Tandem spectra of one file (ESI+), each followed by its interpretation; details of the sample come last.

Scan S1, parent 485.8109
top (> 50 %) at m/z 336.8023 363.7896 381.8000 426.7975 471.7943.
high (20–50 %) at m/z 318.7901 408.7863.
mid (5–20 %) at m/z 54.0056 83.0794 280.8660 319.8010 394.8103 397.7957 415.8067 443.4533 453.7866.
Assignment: Likely inorganic or metal-containing ion. It comes off at 24.1 min.

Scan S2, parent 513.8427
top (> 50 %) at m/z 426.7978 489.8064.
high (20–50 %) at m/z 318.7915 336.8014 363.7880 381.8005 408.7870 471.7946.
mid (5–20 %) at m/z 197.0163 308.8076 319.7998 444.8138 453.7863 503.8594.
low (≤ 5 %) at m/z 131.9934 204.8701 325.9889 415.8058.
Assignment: Likely inorganic or metal-containing ion. It comes off at 24.0 min.

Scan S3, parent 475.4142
top (> 50 %) at m/z 107.0494 [C7H7O+] 149.0597 [C9H9O2+].
high (20–50 %) at m/z 167.0703 [C9H11O3+].
mid (5–20 %) at m/z 57.0707 [C4H9+] 71.0863 [C5H11+] 163.1115 [C11H15O+] 205.1227 [C13H17O2+].
low (≤ 5 %) at m/z 85.1016 121.0650 419.3503.
Assignment: [M+H]+ of C31H54O3; probably octadecyl 3-(3-tert-butyl-4-hydroxyphenyl)propanoate, CCCCCCCCCCCCCCCCCCOC(=O)CCc1ccc(O)c(C(C)(C)C)c1 or a near isomer. Likely class: Fatty Acyls. It comes off at 23.2 min.
Ranked candidates for C31H54O3 [M+H]+: 71% octadecyl 3-(3-tert-butyl-4-hydroxyphenyl)propanoate, CCCCCCCCCCCCCCCCCCOC(=O)CCc1ccc(O)c(C(C)(C)C)c1; 4% tetradecyl 3-(3,5-ditert-butyl-4-hydroxyphenyl)propanoate, CCCCCCCCCCCCCCOC(=O)CCc1cc(C(C)(C)C)c(O)c(C(C)(C)C)c1; 25% other

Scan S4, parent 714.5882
top (> 50 %) at m/z 185.0811 [C9H13O4+] 441.3213 551.5049 [C35H67O4+].
high (20–50 %) at m/z 313.2736.
mid (5–20 %) at m/z 57.0707 [C4H9+] 109.1013 [C8H13+] 110.8802 129.0546 [C6H9O3+] 159.8327 239.2371 [C16H31O+] 325.8121 366.9043 667.6771 683.5710.
Assignment: Likely formula C41H76O8 ([M+NH4]+, ion C41H80NO8+). It comes off at 23.4 min.

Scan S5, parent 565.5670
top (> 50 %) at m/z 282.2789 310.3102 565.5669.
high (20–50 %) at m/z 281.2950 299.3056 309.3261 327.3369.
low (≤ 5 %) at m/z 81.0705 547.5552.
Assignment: Composition C36H73N2O2+; not identified further. It comes off at 23.0 min.

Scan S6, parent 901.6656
top (> 50 %) at m/z 71.0863 [C5H11+] 85.1018 [C6H13+] 248.9923 901.6649 [C47H99O11P2+ (precursor)].
high (20–50 %) at m/z 99.1172 [C7H15+] 883.6548.
mid (5–20 %) at m/z 69.0707 [C5H9+] 83.0862 [C6H11+] 97.1016 [C7H13+] 111.1171 [C8H15+] 113.1328 [C8H17+] 125.1326 [C9H17+] 127.1484 [C9H19+] 141.1635 [C10H21+] 155.0104 [C3H8O5P+] 169.0260 [C4H10O5P+] 339.3634 [C23H47O+] 869.6386.
Assignment: Tentatively PGP-Me, COP(=O)(O)OCC(O)COP(=O)(O)OCC(COCCC(C)CCCC(C)CCCC(C)CCCC(C)C)OCCC(C)CCCC(C)CCCC(C)CCCC(C)C or a related isomer (C47H98O11P2, [M+H]+). It comes off at 23.4 min.
Ranked candidates for C47H98O11P2 [M+H]+: 54% PGP-Me, COP(=O)(O)OCC(O)COP(=O)(O)OCC(COCCC(C)CCCC(C)CCCC(C)CCCC(C)C)OCCC(C)CCCC(C)CCCC(C)CCCC(C)C; 46% other

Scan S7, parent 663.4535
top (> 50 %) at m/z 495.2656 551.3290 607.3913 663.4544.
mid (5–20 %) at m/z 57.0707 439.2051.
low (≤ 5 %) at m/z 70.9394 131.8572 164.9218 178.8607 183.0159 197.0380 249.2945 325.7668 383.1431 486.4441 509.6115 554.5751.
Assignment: Likely Tris(2,4-di-tert-butylphenyl)phosphate, CC(C)(C)c1ccc(OP(=O)(Oc2ccc(C(C)(C)C)cc2C(C)(C)C)Oc2ccc(C(C)(C)C)cc2C(C)(C)C)c(C(C)(C)C)c1 (C42H63O4P, [M+H]+). It comes off at 23.2 min.

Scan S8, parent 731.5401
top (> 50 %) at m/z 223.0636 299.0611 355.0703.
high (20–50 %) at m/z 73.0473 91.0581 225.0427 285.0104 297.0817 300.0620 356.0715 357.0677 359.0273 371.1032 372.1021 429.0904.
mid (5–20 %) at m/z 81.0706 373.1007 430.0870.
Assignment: By mass alone: 81.0706 C6H9+. No confident formula. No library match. It comes off at 23.9 min.

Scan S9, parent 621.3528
top (> 50 %) at m/z 69.0706 [C5H9+] 81.0706 [C6H9+] 95.0859 [C7H11+] 119.0856 [C9H11+] 133.1012 [C10H13+] 145.1012 [C11H13+] 248.9923.
high (20–50 %) at m/z 93.0706 [C7H9+] 105.0703 [C8H9+] 107.0859 [C8H11+] 109.1014 [C8H13+] 121.1012 [C9H13+] 147.1168 [C11H15+] 157.1015 [C12H13+] 159.1173 [C12H15+] 169.0260 [C4H10O5P+] 173.1326 [C13H17+] 185.1323 [C14H17+].
Assignment: Likely formula C27H58O11P2 ([M+H]+, ion C27H59O11P2+). This scan alone may not settle the call. It comes off at 24.1 min.

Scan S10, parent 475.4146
top (> 50 %) at m/z 107.0494 [C7H7O+] 149.0597 [C9H9O2+].
high (20–50 %) at m/z 167.0702 [C9H11O3+].
mid (5–20 %) at m/z 57.0708 [C4H9+] 71.0864 [C5H11+] 163.1117 [C11H15O+].
low (≤ 5 %) at m/z 85.1019 [C6H13+] 121.0643 205.1225 231.0910 326.0191 326.0578 419.3510 443.4394 473.4103.
Assignment: [M+H]+ of C31H54O3; probably octadecyl 3-(3-tert-butyl-4-hydroxyphenyl)propanoate, CCCCCCCCCCCCCCCCCCOC(=O)CCc1ccc(O)c(C(C)(C)C)c1 or a near isomer. It comes off at 24.2 min.
Ranked candidates for C31H54O3 [M+H]+: 71% octadecyl 3-(3-tert-butyl-4-hydroxyphenyl)propanoate, CCCCCCCCCCCCCCCCCCOC(=O)CCc1ccc(O)c(C(C)(C)C)c1; 4% tetradecyl 3-(3,5-ditert-butyl-4-hydroxyphenyl)propanoate, CCCCCCCCCCCCCCOC(=O)CCc1cc(C(C)(C)C)c(O)c(C(C)(C)C)c1; 25% other

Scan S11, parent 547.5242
top (> 50 %) at m/z 547.5239 [C40H67+ (precursor)].
high (20–50 %) at m/z 81.0705 [C6H9+] 95.0860 [C7H11+] 109.1015 [C8H13+].
mid (5–20 %) at m/z 57.0707 [C4H9+] 69.0707 [C5H9+] 83.0861 [C6H11+] 97.1018 [C7H13+] 107.0858 [C8H11+] 111.1171 [C8H15+] 121.1013 [C9H13+] 123.1169 [C9H15+] 135.1169 [C10H15+] 137.1325 [C10H17+] 149.1325 [C11H17+] 161.1322 [C12H17+] 163.1480 [C12H19+] 189.1640 [C14H21+].
Assignment: Ion formula probably C40H67+. Another ion of the same compound would help confirm this. It comes off at 24.1 min.

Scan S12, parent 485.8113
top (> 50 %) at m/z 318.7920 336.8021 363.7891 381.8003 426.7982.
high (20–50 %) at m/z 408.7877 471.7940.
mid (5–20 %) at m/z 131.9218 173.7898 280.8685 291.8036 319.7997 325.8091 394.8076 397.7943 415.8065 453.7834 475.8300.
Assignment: Likely inorganic or metal-containing ion. It comes off at 23.7 min.

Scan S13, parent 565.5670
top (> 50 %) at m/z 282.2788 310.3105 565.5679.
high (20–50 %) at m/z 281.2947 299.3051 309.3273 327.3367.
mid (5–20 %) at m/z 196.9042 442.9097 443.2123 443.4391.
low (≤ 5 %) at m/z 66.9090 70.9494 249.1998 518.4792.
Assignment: Ion formula probably C36H73N2O2+. The call may need more than this one scan. It comes off at 23.4 min.

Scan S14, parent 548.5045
top (> 50 %) at m/z 107.0495 [C7H7O+] 149.0598 [C9H9O2+] 167.0703 [C9H11O3+] 419.3517.
high (20–50 %) at m/z 95.0860 [C7H11+] 475.4150 [C31H55O3+].
mid (5–20 %) at m/z 57.0707 [C4H9+] 69.0707 [C5H9+] 81.0705 [C6H9+] 83.0862 [C6H11+] 97.1017 [C7H13+] 109.1015 [C8H13+] 121.1015 [C9H13+] 123.1170 [C9H15+] 135.1167 [C10H15+] 137.1326 [C10H17+] 149.1327 [C11H17+] 163.1115 [C11H15O+].
Assignment: Tentatively Irganox 1076, CCCCCCCCCCCCCCCCCCOC(=O)CCc1cc(C(C)(C)C)c(O)c(C(C)(C)C)c1 or a related isomer (C35H62O3, [M+NH4]+). Likely class: Fatty Acyls. It comes off at 24.2 min.
Ranked candidates for C35H62O3 [M+NH4]+: 69% Irganox 1076, CCCCCCCCCCCCCCCCCCOC(=O)CCc1cc(C(C)(C)C)c(O)c(C(C)(C)C)c1; 5% octadecyl 3-(2,3-ditert-butyl-4-hydroxyphenyl)propanoate, CCCCCCCCCCCCCCCCCCOC(=O)CCc1ccc(O)c(C(C)(C)C)c1C(C)(C)C; 26% other

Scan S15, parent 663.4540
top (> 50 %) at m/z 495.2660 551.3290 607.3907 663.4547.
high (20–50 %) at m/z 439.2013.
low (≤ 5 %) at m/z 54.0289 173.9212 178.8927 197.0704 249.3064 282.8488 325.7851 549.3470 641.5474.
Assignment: Likely Tris(2,4-di-tert-butylphenyl)phosphate, CC(C)(C)c1ccc(OP(=O)(Oc2ccc(C(C)(C)C)cc2C(C)(C)C)Oc2ccc(C(C)(C)C)cc2C(C)(C)C)c(C(C)(C)C)c1 (C42H63O4P, [M+H]+). It comes off at 24.1 min.

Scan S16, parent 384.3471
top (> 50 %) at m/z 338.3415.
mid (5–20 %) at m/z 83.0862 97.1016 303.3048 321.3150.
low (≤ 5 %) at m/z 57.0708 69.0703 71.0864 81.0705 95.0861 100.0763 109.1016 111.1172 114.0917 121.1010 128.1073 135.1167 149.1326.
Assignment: Composition C23H46NO3+; not identified further. It comes off at 23.5 min.

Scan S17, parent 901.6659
top (> 50 %) at m/z 71.0863 [C5H11+] 85.1018 [C6H13+] 248.9923 901.6649 [C47H99O11P2+ (precursor)].
high (20–50 %) at m/z 99.1173 [C7H15+] 883.6523.
mid (5–20 %) at m/z 69.0706 [C5H9+] 83.0861 [C6H11+] 97.1017 [C7H13+] 111.1171 [C8H15+] 113.1328 [C8H17+] 125.1325 [C9H17+] 127.1483 [C9H19+] 141.1637 [C10H21+] 155.0104 [C3H8O5P+] 169.0259 [C4H10O5P+] 339.3625 [C23H47O+] 869.6363.
Assignment: Tentatively PGP-Me, COP(=O)(O)OCC(O)COP(=O)(O)OCC(COCCC(C)CCCC(C)CCCC(C)CCCC(C)C)OCCC(C)CCCC(C)CCCC(C)CCCC(C)C or a related isomer (C47H98O11P2, [M+H]+). It comes off at 24.0 min.
Ranked candidates for C47H98O11P2 [M+H]+: 54% PGP-Me, COP(=O)(O)OCC(O)COP(=O)(O)OCC(COCCC(C)CCCC(C)CCCC(C)CCCC(C)C)OCCC(C)CCCC(C)CCCC(C)CCCC(C)C; 46% other

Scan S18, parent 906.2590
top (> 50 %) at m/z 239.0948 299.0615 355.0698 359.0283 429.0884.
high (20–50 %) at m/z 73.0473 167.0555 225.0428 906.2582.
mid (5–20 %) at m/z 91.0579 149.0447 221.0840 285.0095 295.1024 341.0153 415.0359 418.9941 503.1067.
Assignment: Likely siloxane background ion. It comes off at 23.7 min.

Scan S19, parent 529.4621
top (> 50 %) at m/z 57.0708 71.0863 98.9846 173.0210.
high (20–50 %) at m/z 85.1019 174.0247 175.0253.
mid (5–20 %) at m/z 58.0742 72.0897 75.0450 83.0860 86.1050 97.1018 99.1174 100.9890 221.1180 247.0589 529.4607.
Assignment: Composition C35H61O3+; not identified further. This scan alone may not settle the call. Much of the strong signal is not assigned to this ion. It comes off at 23.7 min.

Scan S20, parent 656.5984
top (> 50 %) at m/z 81.0705 [C6H9+] 83.0862 [C6H11+] 95.0860 [C7H11+] 109.1015 [C8H13+] 149.1324 [C11H17+] 547.5252 [C40H67+].
high (20–50 %) at m/z 69.0706 [C5H9+] 97.1016 [C7H13+] 107.0858 [C8H11+] 111.1170 [C8H15+] 121.1015 [C9H13+] 123.1170 [C9H15+] 135.1168 [C10H15+] 161.1329 [C12H17+] 163.1481 [C12H19+] 175.1478 203.1795 [C15H23+] 217.1953 [C16H25+].
Assignment: Likely formula C43H74O3 ([M+NH4]+, ion C43H78NO3+). It comes off at 23.8 min.

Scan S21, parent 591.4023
top (> 50 %) at m/z 98.9846 [H4O4P+] 173.0210 [C3H10O6P+] 591.4022 [C31H60O8P+ (precursor)].
high (20–50 %) at m/z 247.0575.
mid (5–20 %) at m/z 69.0707 [C5H9+] 81.0704 [C6H9+] 83.0862 [C6H11+] 95.0859 [C7H11+] 97.1016 [C7H13+] 109.1014 [C8H13+] 111.1172 [C8H15+] 123.1169 [C9H15+] 137.1324 [C10H17+] 149.1325 [C11H17+] 155.0100 [C3H8O5P+] 219.2107 [C16H27+] 345.3521 [C25H45+].
low (≤ 5 %) at m/z 163.1481 [C12H19+].
Assignment: Ion formula probably C31H60O8P+. It comes off at 23.4 min.

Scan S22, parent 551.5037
top (> 50 %) at m/z 551.5035 [C35H67O4+ (precursor)].
mid (5–20 %) at m/z 57.0708 [C4H9+] 71.0863 [C5H11+] 81.0706 [C6H9+] 83.0862 [C6H11+] 85.1018 [C6H13+] 95.0860 [C7H11+] 109.1016 [C8H13+] 239.2367.
low (≤ 5 %) at m/z 55.0551 [C4H7+] 67.0551 [C5H7+] 69.0707 [C5H9+] 97.1017 [C7H13+] 99.1173 [C7H15+] 111.1171 [C8H15+] 123.1171 [C9H15+] 137.1324 [C10H17+] 151.1482 [C11H19+].
Assignment: Ion formula probably C35H67O4+. It comes off at 23.9 min.

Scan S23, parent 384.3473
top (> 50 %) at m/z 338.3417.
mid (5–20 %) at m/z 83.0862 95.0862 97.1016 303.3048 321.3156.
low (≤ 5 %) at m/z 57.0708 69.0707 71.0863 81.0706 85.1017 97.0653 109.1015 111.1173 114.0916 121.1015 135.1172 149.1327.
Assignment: Composition C23H46NO3+; not identified further. It comes off at 24.2 min.

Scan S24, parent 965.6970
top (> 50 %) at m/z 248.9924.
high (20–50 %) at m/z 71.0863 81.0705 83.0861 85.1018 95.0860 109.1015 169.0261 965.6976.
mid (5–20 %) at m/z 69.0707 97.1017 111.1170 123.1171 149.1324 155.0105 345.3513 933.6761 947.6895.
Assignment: Neutral losses: H2O to 947.6895, CH4O to 933.6761. By mass alone: 123.1171 C9H15+, 111.1170 C8H15+, 109.1015 C8H13+, 97.1017 C7H13+, 95.0860 C7H11+, 85.1018 C6H13+, 83.0861 C6H11+, 81.0705 C6H9+, 71.0863 C5H11+, 69.0707 C5H9+. No confident formula. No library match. It comes off at 24.0 min.

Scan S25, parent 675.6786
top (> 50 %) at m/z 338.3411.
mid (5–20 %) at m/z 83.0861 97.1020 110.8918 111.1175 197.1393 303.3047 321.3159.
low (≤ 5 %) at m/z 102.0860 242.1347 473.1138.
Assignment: The ion at 338.3411 would be the monomer if this is a proton-bound dimer. By mass alone: 111.1175 C8H15+, 97.1020 C7H13+, 83.0861 C6H11+. No confident formula. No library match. It comes off at 23.8 min.

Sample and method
Organism: Natronolimnobius baerhuensis
Instrument: Q Exactive
Material: archaeal cells, intact polar lipids
Strain: JCM 12253
Title: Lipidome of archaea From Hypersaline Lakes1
